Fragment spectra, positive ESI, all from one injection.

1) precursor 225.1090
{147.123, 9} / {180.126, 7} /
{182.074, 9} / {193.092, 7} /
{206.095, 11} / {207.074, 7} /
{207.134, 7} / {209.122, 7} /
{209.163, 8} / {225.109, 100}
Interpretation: Best ion formula, uncertain: C10H18NaO4+. Another ion of the same compound would help confirm this. Retention time: 232 s.

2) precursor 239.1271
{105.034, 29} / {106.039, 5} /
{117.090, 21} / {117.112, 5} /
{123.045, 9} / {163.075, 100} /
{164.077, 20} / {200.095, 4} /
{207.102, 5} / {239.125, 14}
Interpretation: Likely formula C13H18O4 ([M+H]+, ion C13H19O4+). Class: Benzene and substituted derivatives. This scan alone may not settle the call. Confidence 0.93. Retention time: 246 s.
Peaks: 105.034 C7H5O+; 117.090 C6H13O2+; 123.045 C7H7O2+; 163.075 C10H11O2+ (C3H8O2 lost); 207.102 C12H15O3+ (CH4O lost); 239.125 C13H19O4+ (precursor)
Chance of each structure for C13H18O4 [M+H]+: 1-(2-hydroxypropoxy)propan-2-yl benzoate, CC(O)COCC(C)OC(=O)c1ccccc1, p=17%; 1-(1-hydroxypropan-2-yloxy)propan-2-yl benzoate, CC(CO)OCC(C)OC(=O)c1ccccc1, p=8%; 2-(2-hydroxypropoxy)propyl benzoate, CC(O)COC(C)COC(=O)c1ccccc1, p=8%; 3-(3-hydroxypropoxy)propyl benzoate, O=C(OCCCOCCCO)c1ccccc1, p=5%; 2-(1-hydroxypropan-2-yloxy)propyl benzoate, CC(CO)OC(C)COC(=O)c1ccccc1, p=4%; something else, p=58%

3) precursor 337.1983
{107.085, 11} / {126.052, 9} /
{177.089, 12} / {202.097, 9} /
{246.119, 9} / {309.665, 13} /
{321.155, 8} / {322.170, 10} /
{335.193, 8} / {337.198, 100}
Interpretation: Best ion formula, uncertain: C15H25N6O3+. This scan alone may not settle the call. Retention time: 240 s.

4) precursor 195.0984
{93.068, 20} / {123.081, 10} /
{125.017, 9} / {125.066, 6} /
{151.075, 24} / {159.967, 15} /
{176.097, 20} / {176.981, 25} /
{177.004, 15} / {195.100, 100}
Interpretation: Best ion formula, uncertain: C9H16NaO3+. This scan alone may not settle the call. Retention time: 225 s.

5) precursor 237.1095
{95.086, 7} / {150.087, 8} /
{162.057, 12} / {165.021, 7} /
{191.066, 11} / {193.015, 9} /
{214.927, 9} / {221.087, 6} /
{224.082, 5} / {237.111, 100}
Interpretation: Ion formula C11H18NaO4+; adduct and structure open. Another ion of the same compound would help confirm this. Retention time: 211 s.

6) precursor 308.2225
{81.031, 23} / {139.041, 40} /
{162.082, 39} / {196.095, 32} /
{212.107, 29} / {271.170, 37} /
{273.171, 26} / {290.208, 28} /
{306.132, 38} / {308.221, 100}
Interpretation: Best ion formula, uncertain: C18H30NO3+. This scan alone may not settle the call. Retention time: 222 s.

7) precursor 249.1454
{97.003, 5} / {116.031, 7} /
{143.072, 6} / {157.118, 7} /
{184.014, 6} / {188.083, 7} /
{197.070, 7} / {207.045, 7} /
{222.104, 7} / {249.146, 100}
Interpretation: Best ion formula, uncertain: C13H22NaO3+. Another ion of the same compound would help confirm this. Retention time: 209 s.

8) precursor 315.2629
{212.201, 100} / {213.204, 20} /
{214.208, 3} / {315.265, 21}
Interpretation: Ion formula C17H35N2O3+; adduct and structure open. This scan alone may not settle the call. Confidence 0.97. Retention time: 239 s.
Peaks: 212.201 C13H26NO+; 315.265 C17H35N2O3+ (precursor)
Chance of each structure for C17H34N2O3 [M+H]+: 2-[3-(decanoylamino)propyl-dimethylazaniumyl]acetate, CCCCCCCCCC(=O)NCCC[N+](C)(C)CC(=O)[O-], p=48%; something else, p=52%

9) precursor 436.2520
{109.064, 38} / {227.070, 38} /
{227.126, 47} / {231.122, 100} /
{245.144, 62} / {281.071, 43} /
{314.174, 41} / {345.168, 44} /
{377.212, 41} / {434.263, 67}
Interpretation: Ion formula C20H38NO9+; adduct and structure open. This scan alone may not settle the call. Retention time: 245 s.

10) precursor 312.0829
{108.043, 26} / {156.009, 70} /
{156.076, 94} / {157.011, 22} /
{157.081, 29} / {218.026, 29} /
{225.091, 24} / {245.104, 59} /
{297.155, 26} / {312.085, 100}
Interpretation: [M+H]+ of C12H14N4O4S; a weak lead is Sulfadimethoxine, COc1cc(NS(=O)(=O)c2ccc(N)cc2)nc(OC)n1 or something close to it. What was isolated is the M+1 isotope of that ion. Confidence 0.57. Retention time: 206 s.

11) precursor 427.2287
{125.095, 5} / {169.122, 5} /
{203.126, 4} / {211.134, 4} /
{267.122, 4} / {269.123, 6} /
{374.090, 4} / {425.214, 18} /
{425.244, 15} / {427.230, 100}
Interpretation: Ion formula C20H36NaO8+; adduct and structure open. Another ion of the same compound would help confirm this. Retention time: 251 s.

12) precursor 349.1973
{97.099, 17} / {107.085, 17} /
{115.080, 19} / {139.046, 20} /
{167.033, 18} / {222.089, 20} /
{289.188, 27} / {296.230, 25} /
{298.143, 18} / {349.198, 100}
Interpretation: Best ion formula, uncertain: C20H29O5+. This scan alone may not settle the call. Much of the strong signal is not assigned to this ion. Retention time: 249 s.

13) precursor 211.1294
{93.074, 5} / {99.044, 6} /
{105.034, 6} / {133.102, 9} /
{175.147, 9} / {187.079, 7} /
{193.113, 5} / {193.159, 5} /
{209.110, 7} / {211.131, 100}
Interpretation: Ion formula C10H20NaO3+; adduct and structure open. Another ion of the same compound would help confirm this. Retention time: 238 s.

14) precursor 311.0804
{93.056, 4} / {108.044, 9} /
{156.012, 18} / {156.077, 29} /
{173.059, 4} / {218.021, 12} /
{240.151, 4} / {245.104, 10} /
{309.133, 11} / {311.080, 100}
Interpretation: Likely Sulfadimethoxine, COc1cc(NS(=O)(=O)c2ccc(N)cc2)nc(OC)n1 or a close isomer (C12H14N4O4S, [M+H]+). Class: Benzene and substituted derivatives. Confidence 0.86. Retention time: 206 s.
Peaks: 93.056 C3H9O3+; 108.044 C6H6NO+; 156.012 C6H6NO2S+; 156.077 C6H10N3O2+; 245.104 C12H13N4O2+ (H2O2S lost); 311.080 C12H15N4O4S+ (precursor)
Chance of each structure for C12H14N4O4S [M+H]+: Sulfadimethoxine, COc1cc(NS(=O)(=O)c2ccc(N)cc2)nc(OC)n1, p=42%; sulphamoprine, COc1cc(OC)nc(NS(=O)(=O)c2ccc(N)cc2)n1, p=28%; Sulfadoxine, COc1ncnc(NS(=O)(=O)c2ccc(N)cc2)c1OC, p=21%; something else, p=9%

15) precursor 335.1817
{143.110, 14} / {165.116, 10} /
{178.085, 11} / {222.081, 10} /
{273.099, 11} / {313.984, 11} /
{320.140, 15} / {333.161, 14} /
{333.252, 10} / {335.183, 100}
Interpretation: Best ion formula, uncertain: C17H28NaO5+. Another ion of the same compound would help confirm this. Retention time: 231 s.

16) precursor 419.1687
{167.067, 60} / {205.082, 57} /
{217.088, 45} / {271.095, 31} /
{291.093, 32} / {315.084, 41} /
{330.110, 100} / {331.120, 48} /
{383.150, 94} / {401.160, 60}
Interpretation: [M+H]+ of C22H26O8; best candidate, uncertain: syringaresinol, COc1cc(C2OCC3C(c4cc(OC)c(O)c(OC)c4)OCC23)cc(OC)c1O. Confidence 0.57. Retention time: 218 s.
Peaks: 217.088 C13H13O3+; 271.095 C16H15O4+; 315.084 C17H15O6+; 331.120 C18H19O6+ (C4H8O2 lost); 383.150 C22H23O6+ (2 H2O lost); 401.160 C22H25O7+ (H2O lost)
Chance of each structure for C22H26O8 [M+H]+: syringaresinol, COc1cc(C2OCC3C(c4cc(OC)c(O)c(OC)c4)OCC23)cc(OC)c1O, p=57%; something else, p=43%

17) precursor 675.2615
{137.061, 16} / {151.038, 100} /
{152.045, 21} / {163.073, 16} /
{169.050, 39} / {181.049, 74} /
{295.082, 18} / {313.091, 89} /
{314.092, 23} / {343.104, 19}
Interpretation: Best ion formula, uncertain: C34H43O14+. Confidence 0.58. Retention time: 211 s.
Peaks: 137.061 C8H9O2+; 151.038 C8H7O3+; 169.050 C8H9O4+; 181.049 C9H9O4+; 295.082 C14H15O7+; 313.091 C14H17O8+; 343.104 C15H19O9+
Chance of each structure for C34H42O14 [M+H]+: COc1cc(CC(CO)C(CO)Cc2ccc(OC3OC(COC(=O)c4ccc(O)c(OC)c4)C(O)C(O)C3O)c(OC)c2)ccc1O, p=18%; something else, p=82%

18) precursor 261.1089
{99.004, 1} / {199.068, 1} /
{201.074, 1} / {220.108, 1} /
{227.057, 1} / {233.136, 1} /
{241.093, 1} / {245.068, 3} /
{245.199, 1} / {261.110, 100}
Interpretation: Best ion formula, uncertain: C13H18NaO4+. Another ion of the same compound would help confirm this. Retention time: 242 s.

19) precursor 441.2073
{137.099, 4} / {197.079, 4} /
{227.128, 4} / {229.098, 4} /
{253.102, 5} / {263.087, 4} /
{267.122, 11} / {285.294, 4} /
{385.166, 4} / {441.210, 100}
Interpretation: Best ion formula, uncertain: C20H34NaO9+. Another ion of the same compound would help confirm this. Retention time: 244 s.

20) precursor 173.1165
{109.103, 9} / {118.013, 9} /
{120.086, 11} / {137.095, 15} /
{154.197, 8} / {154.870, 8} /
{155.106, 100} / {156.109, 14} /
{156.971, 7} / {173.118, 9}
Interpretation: Likely formula C9H16O3 ([M+H]+, ion C9H17O3+). This scan alone may not settle the call. Confidence 0.86. Retention time: 225 s.
Peaks: 137.095 C9H13O+ (2 H2O lost); 155.106 C9H15O2+ (H2O lost); 173.118 C9H17O3+ (precursor)
Chance of each structure for C9H16O3 [M+H]+: 4-oxononanoic acid, CCCCCC(=O)CCC(=O)O, p=16%; 6-(2-hydroxybutyl)oxan-2-one, CCC(O)CC1CCCC(=O)O1, p=5%; something else, p=79%

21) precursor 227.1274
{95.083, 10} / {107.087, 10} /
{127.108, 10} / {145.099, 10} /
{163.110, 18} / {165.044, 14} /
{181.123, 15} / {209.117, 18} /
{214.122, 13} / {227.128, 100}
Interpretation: Losses from the precursor: H2O to 209.117, CH2O2 to 181.123. Low-mass fragments fit 107.087 C8H11+. Retention time: 221 s.

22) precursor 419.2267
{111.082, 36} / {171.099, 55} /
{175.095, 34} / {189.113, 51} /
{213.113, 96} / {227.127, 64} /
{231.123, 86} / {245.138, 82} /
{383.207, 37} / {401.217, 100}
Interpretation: Best ion formula, uncertain: C20H35O9+. Retention time: 244 s.
Peaks: 111.082 C7H11O+; 175.095 C8H15O4+; 189.113 C9H17O4+; 213.113 C11H17O4+; 227.127 C12H19O4+; 231.123 C11H19O5+; 245.138 C12H21O5+; 383.207 C20H31O7+ (2 H2O lost); 401.217 C20H33O8+ (H2O lost)

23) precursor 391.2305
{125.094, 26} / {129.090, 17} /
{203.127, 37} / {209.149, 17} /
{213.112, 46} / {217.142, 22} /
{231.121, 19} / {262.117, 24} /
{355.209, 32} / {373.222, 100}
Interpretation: Ion formula C19H35O8+; adduct and structure open. This scan alone may not settle the call. Retention time: 235 s.

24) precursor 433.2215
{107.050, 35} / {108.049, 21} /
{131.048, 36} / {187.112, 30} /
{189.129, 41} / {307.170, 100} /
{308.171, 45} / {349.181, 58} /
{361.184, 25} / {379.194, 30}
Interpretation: Likely formula C24H32O7 ([M+H]+, ion C24H33O7+). This scan alone may not settle the call. Confidence 0.93. Retention time: 217 s.
Peaks: 107.050 C7H7O+; 131.048 C9H7O+; 187.112 C13H15O+; 189.129 C13H17O+; 307.170 C21H23O2+; 349.181 C23H25O3+ (CH8O4 lost); 361.184 C24H25O3+ (H8O4 lost); 379.194 C24H27O4+ (3 H2O lost)

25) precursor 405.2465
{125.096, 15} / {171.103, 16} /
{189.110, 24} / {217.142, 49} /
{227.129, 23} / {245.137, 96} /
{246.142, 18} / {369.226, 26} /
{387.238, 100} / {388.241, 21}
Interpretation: Best ion formula, uncertain: C20H37O8+. Retention time: 247 s.
Peaks: 125.096 C8H13O+; 171.103 C9H15O3+; 189.110 C9H17O4+; 217.142 C11H21O4+; 227.129 C12H19O4+; 245.137 C12H21O5+; 369.226 C20H33O6+ (2 H2O lost); 387.238 C20H35O7+ (H2O lost)

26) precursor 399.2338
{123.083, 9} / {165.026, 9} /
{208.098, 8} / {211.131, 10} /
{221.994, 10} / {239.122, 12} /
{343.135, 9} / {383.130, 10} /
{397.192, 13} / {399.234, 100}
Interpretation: Best ion formula, uncertain: C19H36NaO7+. Another ion of the same compound would help confirm this. Retention time: 237 s.

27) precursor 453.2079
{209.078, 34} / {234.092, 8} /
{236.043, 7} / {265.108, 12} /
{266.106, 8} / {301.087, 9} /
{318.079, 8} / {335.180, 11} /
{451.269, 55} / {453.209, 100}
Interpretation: Likely formula C21H34O9 ([M+Na]+, ion C21H34NaO9+). Another ion of the same compound would help confirm this. Confidence 0.74. Retention time: 244 s.
Peaks: 209.078 C9H14NaO4+; 265.108 C14H17O5+; 301.087 C11H18NaO8+; 335.180 C17H28NaO5+; 453.209 C21H34NaO9+ (precursor)

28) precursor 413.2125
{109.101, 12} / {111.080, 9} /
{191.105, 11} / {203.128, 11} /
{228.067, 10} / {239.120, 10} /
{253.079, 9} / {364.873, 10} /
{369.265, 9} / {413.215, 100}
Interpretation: Best ion formula, uncertain: C20H32F2NaO5+. Another ion of the same compound would help confirm this. Retention time: 234 s.

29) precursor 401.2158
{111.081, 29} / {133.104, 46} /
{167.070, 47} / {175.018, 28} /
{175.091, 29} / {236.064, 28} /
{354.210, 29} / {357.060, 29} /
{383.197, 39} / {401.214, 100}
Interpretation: Best ion formula, uncertain: C20H33O8+. Another ion of the same compound would help confirm this. Much of the strong signal is not assigned to this ion. Retention time: 244 s.

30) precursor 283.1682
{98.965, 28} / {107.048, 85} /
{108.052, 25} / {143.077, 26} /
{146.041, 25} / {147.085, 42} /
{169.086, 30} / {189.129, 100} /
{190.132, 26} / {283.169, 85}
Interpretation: Best ion formula, uncertain: C19H23O2+. This scan alone may not settle the call. Much of the strong signal is not assigned to this ion. Retention time: 217 s.

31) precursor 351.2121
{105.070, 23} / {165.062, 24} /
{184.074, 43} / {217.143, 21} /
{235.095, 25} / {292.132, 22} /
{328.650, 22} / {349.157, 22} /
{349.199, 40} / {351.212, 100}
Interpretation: Not annotated. Retention time: 209 s.

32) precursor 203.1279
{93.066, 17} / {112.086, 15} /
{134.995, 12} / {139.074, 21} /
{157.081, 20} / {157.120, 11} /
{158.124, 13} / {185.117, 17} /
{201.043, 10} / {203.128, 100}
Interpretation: Best ion formula, uncertain: C10H19O4+. Retention time: 231 s.

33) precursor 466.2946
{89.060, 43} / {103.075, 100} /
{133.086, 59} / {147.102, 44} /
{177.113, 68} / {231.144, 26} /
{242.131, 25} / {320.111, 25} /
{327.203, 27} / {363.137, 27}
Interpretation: Low-mass fragments fit 89.060 C4H9O2+. Possible markers: 89.060 (polyethylene glycol unit). Retention time: 214 s.

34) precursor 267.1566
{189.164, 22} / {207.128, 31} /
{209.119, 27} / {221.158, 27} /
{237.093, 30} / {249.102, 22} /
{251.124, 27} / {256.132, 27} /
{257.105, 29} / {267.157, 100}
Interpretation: Best ion formula, uncertain: C15H23O4+. This scan alone may not settle the call. Retention time: 212 s.

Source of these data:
Sample origin: Homo sapiens
Acquired on: maXis
Sample: clinical group: healthy; time: Week 5; material: skin swab, upper back; method: reverse phase C18, positive ESI, Maxis Impact II
Title: Lululemon clothes study
Tags: clothes, beauty
Repository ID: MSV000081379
